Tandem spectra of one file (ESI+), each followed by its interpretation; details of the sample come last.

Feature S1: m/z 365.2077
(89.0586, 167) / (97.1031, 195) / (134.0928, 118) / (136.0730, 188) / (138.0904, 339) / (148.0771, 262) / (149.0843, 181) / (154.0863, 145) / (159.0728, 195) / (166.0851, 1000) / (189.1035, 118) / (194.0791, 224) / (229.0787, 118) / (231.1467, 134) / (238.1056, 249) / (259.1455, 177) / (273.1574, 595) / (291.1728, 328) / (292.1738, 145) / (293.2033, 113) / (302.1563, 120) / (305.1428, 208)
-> Small ions: 154.0863 C8H12NO2+, 89.0586 C4H9O2+. Commonly read as 89.0586 (polyethylene glycol unit), though other structures fit. It comes off at 2.8 min.

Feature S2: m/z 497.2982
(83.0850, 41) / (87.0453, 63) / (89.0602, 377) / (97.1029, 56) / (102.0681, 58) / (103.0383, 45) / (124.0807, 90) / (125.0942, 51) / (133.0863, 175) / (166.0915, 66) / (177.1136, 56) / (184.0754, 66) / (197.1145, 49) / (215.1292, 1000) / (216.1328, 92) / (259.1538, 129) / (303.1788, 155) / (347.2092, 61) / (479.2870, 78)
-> Small ions: 133.0863 C6H13O3+, 89.0602 C4H9O2+. Commonly read as 133.0863 (polyethylene glycol unit), 89.0602 (polyethylene glycol unit), though other structures fit. Ranked ion formulas (unconfirmed): C24H41N4O7+, score 0.11. It comes off at 2.9 min.

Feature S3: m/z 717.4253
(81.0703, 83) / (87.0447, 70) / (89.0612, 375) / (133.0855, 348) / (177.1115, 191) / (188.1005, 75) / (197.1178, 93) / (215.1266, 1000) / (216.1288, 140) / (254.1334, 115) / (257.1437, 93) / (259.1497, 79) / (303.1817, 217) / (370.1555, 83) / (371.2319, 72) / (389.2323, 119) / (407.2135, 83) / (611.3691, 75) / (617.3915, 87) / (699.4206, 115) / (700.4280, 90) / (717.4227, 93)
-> Tentative composition C33H65O16+. A better scan would help confirm this. It comes off at 3.0 min.
Structure candidates for C33H64O16 [M+H]+, most likely first: O=C(O)CCCCCCCC(=O)OCCOCCOCCOCCOCCOCCOCCOCCOCCOCCOCCOCCO (in silico), p=0.13; something else, p=0.87
Peak assignments: 81.0703: C6H9+; 87.0447: C4H7O2+; 133.0855: C6H13O3+; 177.1115: C8H17O4+; 197.1178: C11H17O3+; 215.1266: C11H19O4+; 389.2323: C23H33O5+; 617.3915: C32H57O11+; 717.4227: precursor

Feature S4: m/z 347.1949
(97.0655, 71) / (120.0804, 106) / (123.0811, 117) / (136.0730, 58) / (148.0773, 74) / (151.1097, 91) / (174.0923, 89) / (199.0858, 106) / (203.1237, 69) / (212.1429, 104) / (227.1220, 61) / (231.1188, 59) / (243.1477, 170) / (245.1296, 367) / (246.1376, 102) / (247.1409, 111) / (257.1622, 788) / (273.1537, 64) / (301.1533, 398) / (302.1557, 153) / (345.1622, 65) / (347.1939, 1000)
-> Neutral losses: C2H6O to 301.1533. Small ions: 123.0811 C8H11O+, 120.0804 C8H10N+, 97.0655 C6H9O+. It comes off at 3.0 min.

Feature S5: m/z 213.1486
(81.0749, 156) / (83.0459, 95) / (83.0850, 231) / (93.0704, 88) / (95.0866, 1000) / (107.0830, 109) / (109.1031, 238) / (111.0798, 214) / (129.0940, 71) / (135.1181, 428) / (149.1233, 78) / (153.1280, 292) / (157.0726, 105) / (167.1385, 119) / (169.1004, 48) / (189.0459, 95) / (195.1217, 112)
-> Composition C12H21O3+; not identified further. This ion alone may not settle the call. It comes off at 3.1 min.

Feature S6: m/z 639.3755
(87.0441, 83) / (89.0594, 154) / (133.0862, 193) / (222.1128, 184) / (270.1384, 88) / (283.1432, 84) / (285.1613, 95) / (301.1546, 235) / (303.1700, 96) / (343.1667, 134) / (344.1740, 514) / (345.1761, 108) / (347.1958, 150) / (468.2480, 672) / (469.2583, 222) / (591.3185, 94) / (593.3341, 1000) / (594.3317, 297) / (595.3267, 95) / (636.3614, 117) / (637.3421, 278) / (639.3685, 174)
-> C35H51N4O7+; most likely C35H50N4O7 as [M+H]+. No structure assigned. It comes off at 3.1 min.
Peak assignments: 87.0441: C4H7O2+; 222.1128: C12H16NO3+; 283.1432: C17H19N2O2+; 301.1546: C17H21N2O3+; 303.1700: C17H23N2O3+; 344.1740: C22H22N3O+; 347.1958: C19H27N2O4+; 468.2480: C26H34N3O5+; 469.2583: C28H37O6+; 591.3185: C33H43N4O6+; 593.3341: C33H45N4O6+; 594.3317: C34H46N2O7+•; 639.3685: precursor

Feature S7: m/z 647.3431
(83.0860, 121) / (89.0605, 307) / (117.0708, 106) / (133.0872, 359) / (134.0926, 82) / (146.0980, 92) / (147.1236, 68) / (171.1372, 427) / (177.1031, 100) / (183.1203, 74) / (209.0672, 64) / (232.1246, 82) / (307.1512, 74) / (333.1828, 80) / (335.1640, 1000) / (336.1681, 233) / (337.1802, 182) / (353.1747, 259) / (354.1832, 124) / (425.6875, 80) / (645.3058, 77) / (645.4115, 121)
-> Tentative composition C34H56NaO6S2+. This ion alone may not settle the call. It comes off at 3.7 min.
Peak assignments: 83.0860: C6H11+; 171.1372: C10H19O2+; 183.1203: C11H19S+; 209.0672: C8H17O2S2+

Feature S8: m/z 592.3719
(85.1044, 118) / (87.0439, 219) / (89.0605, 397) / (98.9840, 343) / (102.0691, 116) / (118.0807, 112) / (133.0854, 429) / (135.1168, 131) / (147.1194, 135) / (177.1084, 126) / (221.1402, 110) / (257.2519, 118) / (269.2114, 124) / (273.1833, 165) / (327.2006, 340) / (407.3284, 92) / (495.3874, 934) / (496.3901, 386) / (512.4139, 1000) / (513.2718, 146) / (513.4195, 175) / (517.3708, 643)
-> C26H58NO11S+; most likely C26H54O11S as [M+NH4]+. No structure assigned. It comes off at 3.9 min.

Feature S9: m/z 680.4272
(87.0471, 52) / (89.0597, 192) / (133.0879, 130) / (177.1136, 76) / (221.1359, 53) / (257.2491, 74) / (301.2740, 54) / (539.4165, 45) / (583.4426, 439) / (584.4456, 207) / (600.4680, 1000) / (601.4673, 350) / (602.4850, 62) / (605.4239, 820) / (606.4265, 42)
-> Neutral losses: SO3 to 600.4680. Small ions: 89.0597 C4H9O2+. Commonly read as 89.0597 (polyethylene glycol unit), though other structures fit. It comes off at 3.9 min.

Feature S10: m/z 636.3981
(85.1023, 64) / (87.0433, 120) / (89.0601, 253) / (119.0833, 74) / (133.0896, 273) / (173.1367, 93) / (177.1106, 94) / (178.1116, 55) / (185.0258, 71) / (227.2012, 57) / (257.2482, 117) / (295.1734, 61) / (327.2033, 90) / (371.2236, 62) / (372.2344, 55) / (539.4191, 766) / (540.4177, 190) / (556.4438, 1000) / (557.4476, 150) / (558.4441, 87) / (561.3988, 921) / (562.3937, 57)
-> Tentative composition C31H58NO12+. This spectrum alone may not be enough to confirm it. Much of the strong signal is not assigned to this ion. It comes off at 3.9 min.

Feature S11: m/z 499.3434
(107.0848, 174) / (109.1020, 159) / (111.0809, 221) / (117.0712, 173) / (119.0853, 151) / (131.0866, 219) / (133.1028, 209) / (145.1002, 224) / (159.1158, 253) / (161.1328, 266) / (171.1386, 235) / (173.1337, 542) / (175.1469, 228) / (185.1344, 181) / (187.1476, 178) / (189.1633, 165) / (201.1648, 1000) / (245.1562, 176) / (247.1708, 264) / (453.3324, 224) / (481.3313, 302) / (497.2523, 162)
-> Neutral losses: H2O to 481.3313. Small ions: 171.1386 C10H19O2+, 161.1328 C12H17+, 159.1158 C12H15+, 145.1002 C11H13+, 119.0853 C9H11+, 111.0809 C7H11O+, 107.0848 C8H11+. It comes off at 3.9 min.

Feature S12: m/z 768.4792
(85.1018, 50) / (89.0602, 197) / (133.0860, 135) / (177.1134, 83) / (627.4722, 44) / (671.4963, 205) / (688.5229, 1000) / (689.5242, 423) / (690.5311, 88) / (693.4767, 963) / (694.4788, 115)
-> Neutral losses: SO3 to 688.5229. Small ions: 133.0860 C6H13O3+, 89.0602 C4H9O2+, 85.1018 C6H13+. Commonly read as 89.0602 (polyethylene glycol unit), though other structures fit. It comes off at 3.9 min.

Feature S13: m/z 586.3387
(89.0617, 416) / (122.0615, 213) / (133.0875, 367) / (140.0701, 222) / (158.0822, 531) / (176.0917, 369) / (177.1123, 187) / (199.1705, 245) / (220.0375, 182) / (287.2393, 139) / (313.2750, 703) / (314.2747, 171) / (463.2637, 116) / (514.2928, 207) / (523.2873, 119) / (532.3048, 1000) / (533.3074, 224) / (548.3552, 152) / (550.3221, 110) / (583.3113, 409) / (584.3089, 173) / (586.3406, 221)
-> Neutral losses: 3 H2O to 532.3048. It comes off at 4.4 min.

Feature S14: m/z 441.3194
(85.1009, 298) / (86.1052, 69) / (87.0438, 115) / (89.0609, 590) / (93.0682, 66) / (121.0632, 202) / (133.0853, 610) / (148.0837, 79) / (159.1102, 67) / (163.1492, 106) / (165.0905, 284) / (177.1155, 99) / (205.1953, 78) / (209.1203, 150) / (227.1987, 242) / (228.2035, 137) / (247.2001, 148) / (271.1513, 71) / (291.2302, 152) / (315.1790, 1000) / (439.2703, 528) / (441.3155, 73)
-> C25H45O6+; most likely C25H44O6 as [M+H]+. No structure assigned. A better scan would help confirm this. It comes off at 4.9 min.
Structure candidates for C25H44O6 [M+H]+, most likely first: CCCCCCC(C)(C)c1ccc(OCCOCCOCCOCCOCCO)cc1, p=0.17; CCCCCCCCCc1ccc(OCCOCCOCCOCCOCCO)cc1, p=0.16; something else, p=0.67
Peak assignments: 85.1009: C6H13+; 87.0438: C4H7O2+; 165.0905: C10H13O2+; 205.1953: C15H25+; 227.1987: C14H27O2+; 291.2302: C19H31O2+; 315.1790: C16H27O6+; 441.3155: precursor

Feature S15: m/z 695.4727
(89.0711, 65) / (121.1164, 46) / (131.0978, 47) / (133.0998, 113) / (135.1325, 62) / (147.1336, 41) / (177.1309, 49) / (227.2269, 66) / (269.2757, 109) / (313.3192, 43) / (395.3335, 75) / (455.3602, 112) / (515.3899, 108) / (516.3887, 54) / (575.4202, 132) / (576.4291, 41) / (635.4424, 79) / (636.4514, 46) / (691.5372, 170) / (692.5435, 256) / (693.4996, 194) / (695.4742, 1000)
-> Small ions: 89.0711 C3H9N2O+. It comes off at 5.6 min.

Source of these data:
Species: Homo sapiens
Acquired on: maXis
Extract: 90% ethanol-water
Material: feces (swab extract)
Study: AMG Veg 500 09222016
Repository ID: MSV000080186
